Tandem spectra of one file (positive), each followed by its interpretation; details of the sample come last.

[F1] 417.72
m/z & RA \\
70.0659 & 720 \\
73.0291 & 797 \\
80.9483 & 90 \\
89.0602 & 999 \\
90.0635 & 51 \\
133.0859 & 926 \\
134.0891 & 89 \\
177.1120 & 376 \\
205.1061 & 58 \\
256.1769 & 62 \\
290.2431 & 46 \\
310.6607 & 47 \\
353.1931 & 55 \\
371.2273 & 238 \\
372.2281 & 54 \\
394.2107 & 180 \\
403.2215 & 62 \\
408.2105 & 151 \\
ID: Fragments with one fitting formula: 133.0859 C6H13O3+, 89.0602 C4H9O2+, 73.0291 C3H5O2+, 70.0659 C4H8N+. Retention time: 7.9 min.

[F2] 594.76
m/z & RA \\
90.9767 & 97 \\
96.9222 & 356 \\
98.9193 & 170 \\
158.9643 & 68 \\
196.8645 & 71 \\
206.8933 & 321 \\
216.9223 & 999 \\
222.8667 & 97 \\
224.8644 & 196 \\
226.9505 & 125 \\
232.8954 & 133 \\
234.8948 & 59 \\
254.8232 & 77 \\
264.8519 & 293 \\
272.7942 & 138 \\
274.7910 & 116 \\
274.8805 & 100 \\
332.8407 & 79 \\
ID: Reads as inorganic or metal-containing ion. Retention time: 2.7 min.

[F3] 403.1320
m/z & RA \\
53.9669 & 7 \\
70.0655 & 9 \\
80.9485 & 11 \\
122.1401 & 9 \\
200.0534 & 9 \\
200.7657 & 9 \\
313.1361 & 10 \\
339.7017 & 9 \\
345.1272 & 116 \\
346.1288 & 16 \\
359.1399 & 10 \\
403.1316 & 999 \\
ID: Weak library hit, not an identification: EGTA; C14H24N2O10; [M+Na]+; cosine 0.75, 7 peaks. Fragments with one fitting formula: 70.0655 C4H8N+. Retention time: 4.8 min.

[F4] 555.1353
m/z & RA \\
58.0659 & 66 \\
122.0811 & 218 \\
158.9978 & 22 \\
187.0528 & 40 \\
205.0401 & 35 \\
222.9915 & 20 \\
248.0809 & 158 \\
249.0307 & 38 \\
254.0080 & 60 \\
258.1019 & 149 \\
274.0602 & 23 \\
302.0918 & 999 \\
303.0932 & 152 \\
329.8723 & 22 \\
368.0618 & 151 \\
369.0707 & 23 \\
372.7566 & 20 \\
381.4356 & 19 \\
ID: Fragments with one fitting formula: 122.0811 C4H12NO3+, 58.0659 C3H8N+. Retention time: 4.0 min.

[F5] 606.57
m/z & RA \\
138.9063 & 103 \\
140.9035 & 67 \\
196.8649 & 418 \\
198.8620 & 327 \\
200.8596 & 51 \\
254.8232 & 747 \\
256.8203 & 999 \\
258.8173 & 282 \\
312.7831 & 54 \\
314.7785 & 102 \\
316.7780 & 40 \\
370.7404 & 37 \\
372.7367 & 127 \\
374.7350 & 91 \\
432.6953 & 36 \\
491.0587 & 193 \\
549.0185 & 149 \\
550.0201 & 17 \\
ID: Reads as inorganic or metal-containing ion. Retention time: 3.1 min.

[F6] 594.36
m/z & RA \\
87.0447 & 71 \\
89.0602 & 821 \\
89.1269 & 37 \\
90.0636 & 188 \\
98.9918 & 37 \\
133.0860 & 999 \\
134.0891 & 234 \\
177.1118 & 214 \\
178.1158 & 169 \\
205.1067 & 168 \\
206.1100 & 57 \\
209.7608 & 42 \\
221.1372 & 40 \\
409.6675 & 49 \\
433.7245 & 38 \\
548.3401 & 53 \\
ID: Fragments with one fitting formula: 133.0860 C6H13O3+, 89.0602 C4H9O2+, 87.0447 C4H7O2+. Retention time: 8.2 min.

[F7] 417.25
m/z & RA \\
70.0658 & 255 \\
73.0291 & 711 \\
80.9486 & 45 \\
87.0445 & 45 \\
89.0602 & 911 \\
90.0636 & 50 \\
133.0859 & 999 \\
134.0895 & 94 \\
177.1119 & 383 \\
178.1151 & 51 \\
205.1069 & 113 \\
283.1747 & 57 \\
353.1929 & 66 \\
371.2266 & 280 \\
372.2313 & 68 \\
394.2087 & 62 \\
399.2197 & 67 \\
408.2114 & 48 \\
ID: Fragments with one fitting formula: 133.0859 C6H13O3+, 89.0602 C4H9O2+, 73.0291 C3H5O2+, 70.0658 C4H8N+. Retention time: 7.8 min.

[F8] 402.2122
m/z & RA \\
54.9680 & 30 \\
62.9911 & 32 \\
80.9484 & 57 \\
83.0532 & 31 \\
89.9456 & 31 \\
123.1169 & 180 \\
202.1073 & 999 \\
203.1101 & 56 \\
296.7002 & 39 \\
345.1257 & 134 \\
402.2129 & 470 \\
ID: Fragments with one fitting formula: 123.1169 C9H15+. Retention time: 6.7 min.

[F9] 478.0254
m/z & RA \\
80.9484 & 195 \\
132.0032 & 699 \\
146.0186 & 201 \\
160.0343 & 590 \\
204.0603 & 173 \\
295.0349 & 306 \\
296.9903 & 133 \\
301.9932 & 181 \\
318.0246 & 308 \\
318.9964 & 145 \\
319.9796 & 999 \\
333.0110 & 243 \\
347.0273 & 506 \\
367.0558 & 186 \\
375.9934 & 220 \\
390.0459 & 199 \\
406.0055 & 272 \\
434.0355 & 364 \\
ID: Unknown. Retention time: 2.9 min.

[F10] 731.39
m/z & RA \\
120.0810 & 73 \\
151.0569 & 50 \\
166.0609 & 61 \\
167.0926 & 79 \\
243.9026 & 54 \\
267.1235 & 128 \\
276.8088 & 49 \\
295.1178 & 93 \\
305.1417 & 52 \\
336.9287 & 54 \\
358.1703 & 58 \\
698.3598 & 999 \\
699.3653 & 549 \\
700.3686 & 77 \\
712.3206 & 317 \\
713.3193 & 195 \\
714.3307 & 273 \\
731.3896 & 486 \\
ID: Fragments with one fitting formula: 120.0810 C8H10N+. Retention time: 7.7 min.

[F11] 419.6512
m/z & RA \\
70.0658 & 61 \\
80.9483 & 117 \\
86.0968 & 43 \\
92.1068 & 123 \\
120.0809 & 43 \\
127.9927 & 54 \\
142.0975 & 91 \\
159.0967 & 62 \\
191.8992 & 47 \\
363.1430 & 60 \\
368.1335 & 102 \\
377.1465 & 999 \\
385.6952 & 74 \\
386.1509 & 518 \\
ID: Fragments with one fitting formula: 142.0975 C6H12N3O+, 70.0658 C4H8N+. Retention time: 8.1 min.

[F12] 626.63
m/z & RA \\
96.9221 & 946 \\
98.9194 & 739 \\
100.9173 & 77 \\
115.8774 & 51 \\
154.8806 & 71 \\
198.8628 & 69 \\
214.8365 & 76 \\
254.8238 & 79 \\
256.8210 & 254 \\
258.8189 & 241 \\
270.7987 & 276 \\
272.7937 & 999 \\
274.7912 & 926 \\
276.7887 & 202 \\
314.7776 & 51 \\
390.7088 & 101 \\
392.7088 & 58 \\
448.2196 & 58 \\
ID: Reads as inorganic or metal-containing ion. Retention time: 2.8 min.

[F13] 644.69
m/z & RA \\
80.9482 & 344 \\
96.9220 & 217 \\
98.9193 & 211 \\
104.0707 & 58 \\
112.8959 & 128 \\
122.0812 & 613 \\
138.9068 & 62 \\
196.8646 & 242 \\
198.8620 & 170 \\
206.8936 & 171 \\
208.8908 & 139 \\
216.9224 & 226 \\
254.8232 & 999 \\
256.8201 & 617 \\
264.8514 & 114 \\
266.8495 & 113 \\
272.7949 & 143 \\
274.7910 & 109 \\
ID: Reads as inorganic or metal-containing ion. Retention time: 2.8 min.

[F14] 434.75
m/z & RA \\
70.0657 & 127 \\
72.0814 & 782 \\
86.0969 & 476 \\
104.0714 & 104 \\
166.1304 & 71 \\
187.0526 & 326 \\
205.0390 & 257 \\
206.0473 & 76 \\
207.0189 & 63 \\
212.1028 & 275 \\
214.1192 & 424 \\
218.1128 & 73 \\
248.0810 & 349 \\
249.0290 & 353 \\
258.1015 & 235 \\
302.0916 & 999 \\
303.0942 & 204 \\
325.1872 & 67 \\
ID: Fragments with one fitting formula: 104.0714 C4H10NO2+, 86.0969 C5H12N+, 72.0814 C4H10N+, 70.0657 C4H8N+. Retention time: 7.5 min.

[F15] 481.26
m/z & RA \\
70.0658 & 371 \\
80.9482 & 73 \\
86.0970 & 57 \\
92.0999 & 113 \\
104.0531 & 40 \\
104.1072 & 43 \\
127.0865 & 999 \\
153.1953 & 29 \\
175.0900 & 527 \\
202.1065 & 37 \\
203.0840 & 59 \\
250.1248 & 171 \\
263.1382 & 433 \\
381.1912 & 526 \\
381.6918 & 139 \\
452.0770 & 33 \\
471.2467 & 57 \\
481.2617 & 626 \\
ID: Fragments with one fitting formula: 86.0970 C5H12N+, 70.0658 C4H8N+. Retention time: 7.3 min.

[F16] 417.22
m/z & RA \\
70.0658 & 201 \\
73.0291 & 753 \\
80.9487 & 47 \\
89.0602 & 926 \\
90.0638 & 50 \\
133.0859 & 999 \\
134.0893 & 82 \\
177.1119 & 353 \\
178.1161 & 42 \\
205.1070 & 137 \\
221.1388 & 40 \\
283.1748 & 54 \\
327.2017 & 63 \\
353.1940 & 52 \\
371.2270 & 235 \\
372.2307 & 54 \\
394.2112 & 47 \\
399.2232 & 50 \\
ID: Fragments with one fitting formula: 133.0859 C6H13O3+, 89.0602 C4H9O2+, 73.0291 C3H5O2+, 70.0658 C4H8N+. Retention time: 7.8 min.

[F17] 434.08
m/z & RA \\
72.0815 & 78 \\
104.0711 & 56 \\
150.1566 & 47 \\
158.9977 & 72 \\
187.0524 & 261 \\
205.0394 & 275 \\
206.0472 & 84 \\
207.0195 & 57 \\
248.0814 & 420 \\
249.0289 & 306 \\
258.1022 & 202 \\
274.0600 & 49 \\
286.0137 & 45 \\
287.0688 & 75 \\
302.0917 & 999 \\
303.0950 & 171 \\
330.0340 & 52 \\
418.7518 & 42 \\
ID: Fragments with one fitting formula: 104.0711 C4H10NO2+, 72.0815 C4H10N+. Retention time: 5.7 min.

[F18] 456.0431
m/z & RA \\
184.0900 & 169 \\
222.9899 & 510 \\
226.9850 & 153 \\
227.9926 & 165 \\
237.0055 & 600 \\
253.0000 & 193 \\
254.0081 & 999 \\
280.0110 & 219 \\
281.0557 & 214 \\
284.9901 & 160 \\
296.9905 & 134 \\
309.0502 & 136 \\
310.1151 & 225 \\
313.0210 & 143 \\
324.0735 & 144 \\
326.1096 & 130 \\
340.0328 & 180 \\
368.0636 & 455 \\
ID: No annotation. Retention time: 2.9 min.

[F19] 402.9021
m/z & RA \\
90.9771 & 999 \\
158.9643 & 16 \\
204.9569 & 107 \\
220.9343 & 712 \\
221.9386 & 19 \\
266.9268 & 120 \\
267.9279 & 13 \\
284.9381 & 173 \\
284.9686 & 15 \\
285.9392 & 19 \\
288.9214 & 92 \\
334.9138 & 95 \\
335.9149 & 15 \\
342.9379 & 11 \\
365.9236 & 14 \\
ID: Reads as inorganic or metal-containing ion. Retention time: 2.5 min.

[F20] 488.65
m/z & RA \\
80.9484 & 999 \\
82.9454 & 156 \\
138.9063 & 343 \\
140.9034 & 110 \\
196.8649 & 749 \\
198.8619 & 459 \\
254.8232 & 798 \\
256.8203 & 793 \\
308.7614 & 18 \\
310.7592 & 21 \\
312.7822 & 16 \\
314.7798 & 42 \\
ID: Reads as inorganic or metal-containing ion. Retention time: 3.0 min.

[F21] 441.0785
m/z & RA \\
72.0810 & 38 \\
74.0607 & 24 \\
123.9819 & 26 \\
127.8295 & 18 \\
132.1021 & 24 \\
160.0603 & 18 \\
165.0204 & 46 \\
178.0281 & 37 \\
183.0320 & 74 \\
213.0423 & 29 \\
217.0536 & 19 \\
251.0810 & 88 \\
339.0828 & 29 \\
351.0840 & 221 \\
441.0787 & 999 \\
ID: Fragments with one fitting formula: 132.1021 C6H14NO2+, 74.0607 C3H8NO+, 72.0810 C4H10N+. Retention time: 4.0 min.

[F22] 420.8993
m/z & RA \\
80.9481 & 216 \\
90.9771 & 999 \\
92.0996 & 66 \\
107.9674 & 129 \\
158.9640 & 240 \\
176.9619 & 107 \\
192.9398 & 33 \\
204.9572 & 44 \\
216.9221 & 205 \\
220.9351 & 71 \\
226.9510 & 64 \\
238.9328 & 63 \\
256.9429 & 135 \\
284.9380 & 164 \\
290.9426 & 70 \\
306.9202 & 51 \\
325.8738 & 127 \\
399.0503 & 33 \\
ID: Reads as inorganic or metal-containing ion. Retention time: 2.4 min.

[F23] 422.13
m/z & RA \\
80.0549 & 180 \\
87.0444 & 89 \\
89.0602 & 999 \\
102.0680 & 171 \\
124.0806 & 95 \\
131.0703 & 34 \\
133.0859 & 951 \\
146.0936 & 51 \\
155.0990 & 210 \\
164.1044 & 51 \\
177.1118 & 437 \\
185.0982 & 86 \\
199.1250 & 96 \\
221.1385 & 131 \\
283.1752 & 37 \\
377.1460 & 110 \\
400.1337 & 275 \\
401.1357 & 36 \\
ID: Fragments with one fitting formula: 89.0602 C4H9O2+, 87.0444 C4H7O2+. Retention time: 8.1 min.

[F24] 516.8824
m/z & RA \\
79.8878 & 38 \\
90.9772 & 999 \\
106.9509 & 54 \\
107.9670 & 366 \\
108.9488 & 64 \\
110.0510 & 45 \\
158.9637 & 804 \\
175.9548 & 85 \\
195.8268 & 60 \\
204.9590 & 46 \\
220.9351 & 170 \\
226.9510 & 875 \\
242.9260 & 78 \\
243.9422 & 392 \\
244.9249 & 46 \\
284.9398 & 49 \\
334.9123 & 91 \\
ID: Reads as inorganic or metal-containing ion. Retention time: 2.5 min.

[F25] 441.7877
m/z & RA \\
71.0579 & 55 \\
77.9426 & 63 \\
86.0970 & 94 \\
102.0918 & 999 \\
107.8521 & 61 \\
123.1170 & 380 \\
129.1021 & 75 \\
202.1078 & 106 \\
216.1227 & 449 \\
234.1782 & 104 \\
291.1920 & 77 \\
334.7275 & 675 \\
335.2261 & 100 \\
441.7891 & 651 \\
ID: Fragments with one fitting formula: 123.1170 C9H15+, 102.0918 C5H12NO+, 86.0970 C5H12N+. Retention time: 6.8 min.

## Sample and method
Source: Theonella swinhoei
MS platform: Q Exactive
Preparation in this study: Sponge extracts analysed by LC-MS on a Q Exactive; extraction phases and collision energy settings varied between runs.
Sample: material: sponge tissue
Title: Theonella swinhoei (white chemotype)
